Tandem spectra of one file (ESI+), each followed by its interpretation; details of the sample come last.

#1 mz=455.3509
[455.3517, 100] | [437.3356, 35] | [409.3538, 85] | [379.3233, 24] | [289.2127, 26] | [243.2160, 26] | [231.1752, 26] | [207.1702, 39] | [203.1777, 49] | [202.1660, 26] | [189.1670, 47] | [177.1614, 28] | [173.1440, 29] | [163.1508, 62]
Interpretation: The ion is C30H47O3+. Much of the strong signal is not assigned to this ion. tR 6.4 min.

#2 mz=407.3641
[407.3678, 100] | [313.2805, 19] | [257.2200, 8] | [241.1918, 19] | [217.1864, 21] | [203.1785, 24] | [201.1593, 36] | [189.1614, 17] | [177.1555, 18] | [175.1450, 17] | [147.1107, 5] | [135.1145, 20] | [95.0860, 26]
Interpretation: Best ion formula, uncertain: C30H47+. A better scan would help confirm this. Much of the strong signal is not assigned to this ion. tR 7.2 min.

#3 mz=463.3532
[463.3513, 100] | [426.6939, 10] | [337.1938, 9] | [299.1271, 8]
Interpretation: Best ion formula, uncertain: C30H48NaO2+. tR 8.2 min.

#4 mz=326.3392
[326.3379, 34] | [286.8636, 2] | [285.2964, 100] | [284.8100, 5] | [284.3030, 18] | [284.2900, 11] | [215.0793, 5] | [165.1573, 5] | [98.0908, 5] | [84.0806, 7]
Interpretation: The ion is C21H44NO+. A better scan would help confirm this. Much of the strong signal is not assigned to this ion. tR 8.4 min.

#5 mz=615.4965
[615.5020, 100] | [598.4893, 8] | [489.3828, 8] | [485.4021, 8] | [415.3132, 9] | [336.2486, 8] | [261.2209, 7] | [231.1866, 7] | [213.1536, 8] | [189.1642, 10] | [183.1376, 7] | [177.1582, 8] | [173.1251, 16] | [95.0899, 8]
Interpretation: Best ion formula, uncertain: C39H67O5+. A better scan would help confirm this. tR 8.4 min.

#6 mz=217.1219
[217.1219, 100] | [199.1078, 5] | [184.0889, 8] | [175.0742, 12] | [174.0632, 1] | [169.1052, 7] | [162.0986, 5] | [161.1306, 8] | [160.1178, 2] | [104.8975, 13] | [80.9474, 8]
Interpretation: Best ion formula, uncertain: C14H17O2+. tR 7.5 min.

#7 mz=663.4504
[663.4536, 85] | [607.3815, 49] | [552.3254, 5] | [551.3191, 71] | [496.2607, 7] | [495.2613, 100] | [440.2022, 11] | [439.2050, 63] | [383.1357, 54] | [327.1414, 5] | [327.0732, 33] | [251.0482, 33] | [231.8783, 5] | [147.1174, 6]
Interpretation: The ion is C42H64O4P+. A better scan would help confirm this. tR 10.1 min.

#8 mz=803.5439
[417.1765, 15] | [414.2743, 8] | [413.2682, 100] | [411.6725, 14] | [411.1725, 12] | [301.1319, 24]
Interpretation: Best ion formula, uncertain: C48H76NaO8+. tR 8.3 min.

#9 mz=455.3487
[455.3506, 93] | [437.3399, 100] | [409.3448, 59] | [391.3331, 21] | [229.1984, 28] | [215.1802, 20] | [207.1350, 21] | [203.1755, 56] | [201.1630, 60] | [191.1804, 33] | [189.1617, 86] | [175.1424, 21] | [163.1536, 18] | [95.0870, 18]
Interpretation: Best ion formula, uncertain: C30H47O3+. tR 6.9 min.

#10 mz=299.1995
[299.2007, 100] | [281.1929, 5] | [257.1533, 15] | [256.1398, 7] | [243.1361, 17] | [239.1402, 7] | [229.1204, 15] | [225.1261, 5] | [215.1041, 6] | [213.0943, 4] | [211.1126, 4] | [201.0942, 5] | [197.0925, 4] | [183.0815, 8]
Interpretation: Best ion formula, uncertain: C20H27O2+. A better scan would help confirm this. tR 6.9 min.

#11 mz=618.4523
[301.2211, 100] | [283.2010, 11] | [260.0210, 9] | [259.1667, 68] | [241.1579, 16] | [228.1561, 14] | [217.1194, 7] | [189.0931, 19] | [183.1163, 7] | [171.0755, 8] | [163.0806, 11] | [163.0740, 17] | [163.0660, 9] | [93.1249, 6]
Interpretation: The ion is C40H60NO4+. This ion alone may not settle the call. Much of the strong signal is not assigned to this ion. tR 7.1 min.

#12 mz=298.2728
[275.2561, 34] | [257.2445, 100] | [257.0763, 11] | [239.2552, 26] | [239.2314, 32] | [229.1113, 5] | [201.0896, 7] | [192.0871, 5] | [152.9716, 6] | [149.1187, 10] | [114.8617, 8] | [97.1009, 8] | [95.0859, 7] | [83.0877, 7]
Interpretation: Best ion formula, uncertain: C18H36NO2+. A better scan would help confirm this. Much of the strong signal is not assigned to this ion. tR 7.6 min.

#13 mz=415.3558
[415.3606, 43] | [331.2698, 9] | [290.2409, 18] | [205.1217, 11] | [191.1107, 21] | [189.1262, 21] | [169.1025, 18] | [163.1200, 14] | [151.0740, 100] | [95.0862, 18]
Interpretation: Fragments with one fitting formula: 169.1025 C13H13+, 95.0862 C7H11+. tR 9.3 min.

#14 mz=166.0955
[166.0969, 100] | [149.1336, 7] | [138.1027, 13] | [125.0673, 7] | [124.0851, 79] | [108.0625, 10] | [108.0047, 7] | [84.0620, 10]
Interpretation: Losses from the precursor: C2H2O to 124.0851. tR 7.0 min.

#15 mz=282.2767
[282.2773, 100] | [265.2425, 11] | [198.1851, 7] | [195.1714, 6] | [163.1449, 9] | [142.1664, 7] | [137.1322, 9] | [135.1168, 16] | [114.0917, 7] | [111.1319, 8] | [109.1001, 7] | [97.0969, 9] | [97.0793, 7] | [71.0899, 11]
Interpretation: The ion is C18H36NO+. A better scan would help confirm this. tR 7.2 min.

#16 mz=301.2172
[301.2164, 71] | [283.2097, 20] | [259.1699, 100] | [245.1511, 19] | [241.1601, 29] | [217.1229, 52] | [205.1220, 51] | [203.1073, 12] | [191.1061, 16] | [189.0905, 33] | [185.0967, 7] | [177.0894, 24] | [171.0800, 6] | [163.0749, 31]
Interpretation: Likely formula C20H28O2 ([M+H]+, ion C20H29O2+). Class: Prenol lipids. tR 7.1 min.
Ranked candidates for C20H28O2 [M+H]+: Sugiol, CC(C)c1cc2c(cc1O)C1(C)CCCC(C)(C)C1CC2=O (18%); CC(C)c1cc2c(cc1O)C(=O)CC1C(C)(C)CCCC21C (9%); CC(C)C1=C2CCC3C(C)(C)CCCC3(C)C2=CC(=O)C1=O (8%); Buddlejone, CC(C)C1=CC=C2C(=C(O)CC3C(C)(C)CCCC23C)C1=O (7%); other (58%)
Assigned peaks: 163.0749 C10H11O2+ (loss of C10H18); 171.0800 C12H11O+ (loss of C8H18O); 185.0967 C13H13O+ (loss of C7H16O); 189.0905 C12H13O2+ (loss of C8H16); 191.1061 C12H15O2+ (loss of C8H14); 203.1073 C13H15O2+ (loss of C7H14); 205.1220 C13H17O2+ (loss of C7H12); 217.1229 C14H17O2+ (loss of C6H12); 241.1601 C17H21O+ (loss of C3H8O); 259.1699 C17H23O2+ (loss of C3H6); 301.2164 C20H29O2+ precursor

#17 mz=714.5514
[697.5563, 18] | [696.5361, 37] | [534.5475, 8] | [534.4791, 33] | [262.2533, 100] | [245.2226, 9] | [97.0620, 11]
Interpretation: Tentatively the lipid HexCer 34:2;O3 (C40H75NO9, [M+H]+). tR 8.5 min.
Assigned peaks: 262.2533 C18H32N+; 534.4791 C38H62O+•; 696.5361 C40H74NO8+ (loss of H2O)

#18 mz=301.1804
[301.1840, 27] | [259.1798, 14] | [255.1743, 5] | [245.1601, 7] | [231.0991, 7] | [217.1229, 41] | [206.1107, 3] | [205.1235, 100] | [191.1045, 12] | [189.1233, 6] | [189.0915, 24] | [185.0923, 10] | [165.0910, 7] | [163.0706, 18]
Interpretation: Likely formula C19H24O3 ([M+H]+, ion C19H25O3+). tR 7.0 min.
Assigned peaks: 165.0910 C10H13O2+ (loss of C9H12O); 189.0915 C12H13O2+ (loss of C7H12O); 205.1235 C13H17O2+ (loss of C6H8O); 217.1229 C14H17O2+ (loss of C5H8O); 255.1743 C18H23O+ (loss of CH2O2)

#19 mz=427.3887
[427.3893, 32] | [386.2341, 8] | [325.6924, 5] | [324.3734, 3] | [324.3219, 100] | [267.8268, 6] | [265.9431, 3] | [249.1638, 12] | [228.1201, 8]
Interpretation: The ion is C25H51N2O3+. A better scan would help confirm this. Much of the strong signal is not assigned to this ion. tR 6.3 min.

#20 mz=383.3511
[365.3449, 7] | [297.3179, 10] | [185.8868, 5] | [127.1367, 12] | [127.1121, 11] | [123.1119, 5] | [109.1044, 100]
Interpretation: The ion is C24H47O3+. A better scan would help confirm this. Much of the strong signal is not assigned to this ion. tR 7.8 min.

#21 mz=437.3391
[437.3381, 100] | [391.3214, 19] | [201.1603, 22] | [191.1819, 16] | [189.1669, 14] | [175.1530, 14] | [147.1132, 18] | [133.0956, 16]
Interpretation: Best ion formula, uncertain: C30H45O2+. Much of the strong signal is not assigned to this ion. tR 7.7 min.

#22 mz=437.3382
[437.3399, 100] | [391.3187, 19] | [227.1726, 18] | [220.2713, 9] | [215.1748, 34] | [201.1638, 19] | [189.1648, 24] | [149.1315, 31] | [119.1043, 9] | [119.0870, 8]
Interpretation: Best ion formula, uncertain: C30H45O2+. A better scan would help confirm this. tR 6.4 min.

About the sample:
Organism or sample type: Rosmarinus officinalis
Acquired on: Maxis II qTOF
Study design: 3D molecular cartography of a rosemary plant, mapping metabolite distribution across plant zones and organs (leaf, stem, flower). Samples were taken from numbered zones of one plant, with solvent blanks included.
This injection: setting: plant zone 7; material: stem; method: Maxis II qTOF
Dataset: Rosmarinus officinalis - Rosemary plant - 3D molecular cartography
Tags: Rosmary, 3d molecular cartography
